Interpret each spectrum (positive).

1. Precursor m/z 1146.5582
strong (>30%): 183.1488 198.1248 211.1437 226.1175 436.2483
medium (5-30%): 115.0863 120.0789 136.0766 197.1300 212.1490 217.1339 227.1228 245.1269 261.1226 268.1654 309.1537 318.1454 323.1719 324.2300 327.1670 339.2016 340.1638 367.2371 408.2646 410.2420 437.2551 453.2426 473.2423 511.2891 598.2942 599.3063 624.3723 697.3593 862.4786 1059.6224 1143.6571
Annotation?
By mass alone: 115.0863 C5H11N2O+. Observed at 5.0 min.

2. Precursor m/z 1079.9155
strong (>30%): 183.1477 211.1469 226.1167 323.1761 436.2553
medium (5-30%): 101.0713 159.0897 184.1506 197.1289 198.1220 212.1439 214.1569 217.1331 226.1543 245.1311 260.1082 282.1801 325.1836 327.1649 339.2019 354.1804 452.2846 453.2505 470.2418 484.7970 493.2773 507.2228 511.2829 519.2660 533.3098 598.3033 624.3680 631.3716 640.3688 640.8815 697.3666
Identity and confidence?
By mass alone: 101.0713 C4H9N2O+. Observed at 5.1 min.

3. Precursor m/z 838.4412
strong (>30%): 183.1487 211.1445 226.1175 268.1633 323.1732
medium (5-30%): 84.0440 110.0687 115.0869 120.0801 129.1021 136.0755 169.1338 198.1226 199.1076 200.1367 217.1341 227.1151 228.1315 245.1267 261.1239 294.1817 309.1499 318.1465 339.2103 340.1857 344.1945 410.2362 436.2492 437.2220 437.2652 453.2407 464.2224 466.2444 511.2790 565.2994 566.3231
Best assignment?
By mass alone: 169.1338 C9H17N2O+, 120.0801 C8H10N+, 115.0869 C5H11N2O+, 84.0440 C4H6NO+. Observed at 5.1 min.

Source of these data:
Species: Homo sapiens
MS platform: maXis
Method: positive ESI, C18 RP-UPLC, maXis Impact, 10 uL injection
Material: breast milk
Extract: methanol-water (4:1)
Clinical group: healthy
